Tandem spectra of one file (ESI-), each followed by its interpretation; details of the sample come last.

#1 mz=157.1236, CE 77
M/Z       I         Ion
59.014    100.00    C2H3O2- (loss of C7H14)
86.074    11.11
157.124   80.86     precursor
-> Likely formula C9H18O2 ([M-H]-, ion C9H17O2-). A better scan would help confirm this. Confidence 0.85. The spectrum may be mixed. RT = 218 s.
Chance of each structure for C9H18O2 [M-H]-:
- Heptyl acetate, CCCCCCCOC(C)=O, p=31%
- not listed, p=69%

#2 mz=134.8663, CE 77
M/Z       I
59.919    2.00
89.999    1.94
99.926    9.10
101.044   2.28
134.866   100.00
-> Reads as inorganic or metal-containing ion. Confidence 0.65. The spectrum may be mixed. RT = 216 s

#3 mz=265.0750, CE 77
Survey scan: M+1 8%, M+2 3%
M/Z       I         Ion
59.014    100.00    C2H3O2-
79.957    11.55
85.030    6.76      C4H5O2-
96.960    15.09     HO4S-
-> Likely formula C10H18O6S ([M-H]-, ion C10H17O6S-). A better scan would help confirm this. Confidence 0.73. RT = 203 s

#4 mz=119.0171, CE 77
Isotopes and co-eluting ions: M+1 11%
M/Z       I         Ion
44.903    7.30
49.061    6.27
59.967    10.93
60.975    10.19     CHOS- (loss of C3H6O)
76.970    76.76     CHO2S- (loss of C3H6)
101.007   9.84      C4H5OS- (loss of H2O)
119.017   100.00    precursor
-> Tentative composition C4H7O2S-. Confidence 0.51. RT = 208 s

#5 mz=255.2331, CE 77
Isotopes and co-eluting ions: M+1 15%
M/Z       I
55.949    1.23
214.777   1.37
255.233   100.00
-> Composition C16H31O2-; not identified further. A better scan would help confirm this. RT = 201 s

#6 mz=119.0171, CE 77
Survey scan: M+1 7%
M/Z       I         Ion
47.016    5.50
55.945    6.01
59.967    13.43
60.975    15.91     CHOS- (loss of C3H6O)
76.970    68.26     CHO2S- (loss of C3H6)
119.017   100.00    precursor
-> Tentative composition C4H7O2S-. Class: Sulfonyls. Confidence 0.51. RT = 218 s

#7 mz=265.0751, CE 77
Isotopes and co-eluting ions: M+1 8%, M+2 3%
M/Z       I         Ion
59.014    100.00    C2H3O2-
67.061    5.65
79.958    6.67
96.961    25.12     HO4S-
198.928   6.18
243.276   5.72
-> Likely formula C10H18O6S ([M-H]-, ion C10H17O6S-). A better scan would help confirm this. Confidence 0.78. RT = 213 s

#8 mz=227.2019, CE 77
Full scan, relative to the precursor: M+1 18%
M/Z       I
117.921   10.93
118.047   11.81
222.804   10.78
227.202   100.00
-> Composition C14H27O2-; not identified further. RT = 205 s

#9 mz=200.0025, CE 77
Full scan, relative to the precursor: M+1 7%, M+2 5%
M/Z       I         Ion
53.971    2.66
61.988    3.05
79.958    46.61
93.034    8.22      C6H5O-
136.040   3.78      C7H6NO2- (loss of O2S)
141.910   2.73
156.997   22.77     C6H5O3S- (loss of HNCO)
200.002   100.00    precursor
-> [M-H]- of C7H7NO4S, probably 2-carbamoylbenzenesulfonic acid, NC(=O)c1ccccc1S(=O)(=O)O. Confidence 0.76. RT = 214 s.
Chance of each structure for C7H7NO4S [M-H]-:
- 2-carbamoylbenzenesulfonic acid, NC(=O)c1ccccc1S(=O)(=O)O, p=76%
- not listed, p=24%

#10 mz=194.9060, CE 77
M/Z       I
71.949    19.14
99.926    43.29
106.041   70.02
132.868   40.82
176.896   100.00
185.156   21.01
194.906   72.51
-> Reads as inorganic or metal-containing ion. Confidence 0.80. The spectrum may be mixed. RT = 215 s

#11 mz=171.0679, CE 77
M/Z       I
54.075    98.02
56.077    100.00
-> Composition C9H7N4-; not identified further. A better scan would help confirm this. The spectrum may be mixed. RT = 216 s

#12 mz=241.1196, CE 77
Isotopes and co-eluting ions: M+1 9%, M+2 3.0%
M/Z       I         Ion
67.958    9.67
82.030    22.92     C4H4NO-
141.104   22.80     C7H13N2O-
197.129   100.00    C10H17N2O2- (loss of CO2)
211.844   9.69
241.120   39.67     precursor
-> Likely formula C11H18N2O4 ([M-H]-, ion C11H17N2O4-). Confidence 0.89. RT = 207 s.
Chance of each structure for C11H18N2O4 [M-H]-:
- Pyroglutamylleucine, CC(C)CC(NC(=O)C1CCC(=O)N1)C(=O)O, p=37%
- PyroglutamylIsoleucine, CCC(C)C(NC(=O)C1CCC(=O)N1)C(=O)O, p=24%
- CC=C(NC(=O)C(NC=O)C(C)CC)C(=O)O (in silico), p=5%
- not listed, p=34%

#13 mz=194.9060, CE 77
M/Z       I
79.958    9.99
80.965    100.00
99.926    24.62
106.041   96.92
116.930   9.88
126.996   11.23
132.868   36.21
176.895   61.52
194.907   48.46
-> Reads as inorganic or metal-containing ion. Confidence 0.80. The spectrum may be mixed. RT = 203 s

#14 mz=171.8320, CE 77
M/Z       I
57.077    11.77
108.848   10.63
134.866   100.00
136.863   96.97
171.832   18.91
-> Reads as inorganic or metal-containing ion. A better scan would help confirm this. Confidence 0.78. RT = 205 s

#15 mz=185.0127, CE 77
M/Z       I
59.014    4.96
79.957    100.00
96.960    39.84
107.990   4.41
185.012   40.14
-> Reads as inorganic or metal-containing ion. Confidence 0.80. The spectrum may be mixed. RT = 216 s

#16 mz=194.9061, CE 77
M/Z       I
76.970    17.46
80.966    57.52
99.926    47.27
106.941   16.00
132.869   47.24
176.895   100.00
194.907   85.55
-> Reads as inorganic or metal-containing ion. Confidence 0.80. The spectrum may be mixed. RT = 212 s

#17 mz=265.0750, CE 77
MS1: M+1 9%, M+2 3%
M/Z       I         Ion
59.014    100.00    C2H3O2-
67.045    6.12
79.958    7.73
96.960    20.47     HO4S-
-> Likely formula C10H18O6S ([M-H]-, ion C10H17O6S-). A better scan would help confirm this. Confidence 0.73. RT = 210 s

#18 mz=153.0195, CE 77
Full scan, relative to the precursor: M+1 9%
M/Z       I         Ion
76.944    4.06
108.022   10.86     C6H4O2-•
109.030   100.00    C6H5O2- (loss of CO2)
153.020   58.74     precursor
-> [M-H]- of C7H6O4; a weak lead is 2,5-dihydroxybenzoic acid, O=C(O)c1cc(O)ccc1O or something close to it. Confidence 0.52. RT = 207 s.
Chance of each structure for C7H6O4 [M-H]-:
- 2,5-dihydroxybenzoic acid, O=C(O)c1cc(O)ccc1O, p=47%
- 2,4-Dihydroxybenzoic acid, O=C(O)c1ccc(O)cc1O, p=7%
- not listed, p=46%

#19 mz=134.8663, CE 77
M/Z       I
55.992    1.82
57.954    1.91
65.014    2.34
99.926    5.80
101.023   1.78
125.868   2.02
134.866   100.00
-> Reads as inorganic or metal-containing ion. A better scan would help confirm this. Confidence 0.78. The spectrum may be mixed. RT = 202 s

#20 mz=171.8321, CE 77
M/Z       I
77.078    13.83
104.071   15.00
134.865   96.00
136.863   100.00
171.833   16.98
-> Reads as inorganic or metal-containing ion. A better scan would help confirm this. Confidence 0.78. RT = 214 s

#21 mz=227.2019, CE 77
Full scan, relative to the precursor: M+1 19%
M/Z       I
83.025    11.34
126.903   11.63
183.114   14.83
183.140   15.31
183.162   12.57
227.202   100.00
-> Likely formula C14H28O2 ([M-H]-, ion C14H27O2-). RT = 209 s

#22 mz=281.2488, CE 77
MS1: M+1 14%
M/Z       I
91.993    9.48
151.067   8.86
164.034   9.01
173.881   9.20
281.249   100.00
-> Composition C18H33O2-; not identified further. May be an in-source fragment. RT = 217 s

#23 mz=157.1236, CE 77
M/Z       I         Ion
59.014    100.00    C2H3O2- (loss of C7H14)
78.974    9.63
130.042   18.16
157.124   49.00     precursor
-> Likely formula C9H18O2 ([M-H]-, ion C9H17O2-). Confidence 0.83. The spectrum may be mixed. RT = 202 s.
Chance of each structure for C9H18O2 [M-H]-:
- Heptyl acetate, CCCCCCCOC(C)=O, p=28%
- not listed, p=72%

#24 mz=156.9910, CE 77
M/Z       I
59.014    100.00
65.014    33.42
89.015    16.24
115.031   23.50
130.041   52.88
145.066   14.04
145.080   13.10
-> Mass differences fit H3PO4 to 59.014. Formula: undetermined. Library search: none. The spectrum may be mixed. RT = 208 s

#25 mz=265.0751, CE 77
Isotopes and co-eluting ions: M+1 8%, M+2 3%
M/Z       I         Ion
52.978    7.33
59.014    100.00    C2H3O2-
79.957    10.55
96.960    25.54     HO4S-
116.103   7.60
122.107   7.92
-> Likely formula C10H18O6S ([M-H]-, ion C10H17O6S-). A better scan would help confirm this. Confidence 0.71. RT = 216 s

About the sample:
Source: Escherichia coli
Instrument: Thermo Orbitrap Exploris 240
Preparation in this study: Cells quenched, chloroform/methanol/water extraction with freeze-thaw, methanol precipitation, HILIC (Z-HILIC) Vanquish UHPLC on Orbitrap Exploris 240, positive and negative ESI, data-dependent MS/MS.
Time: 0 h
Treatment: untreated growth control
Strain: clinical isolate
Material: bacterial cell pellet
Title: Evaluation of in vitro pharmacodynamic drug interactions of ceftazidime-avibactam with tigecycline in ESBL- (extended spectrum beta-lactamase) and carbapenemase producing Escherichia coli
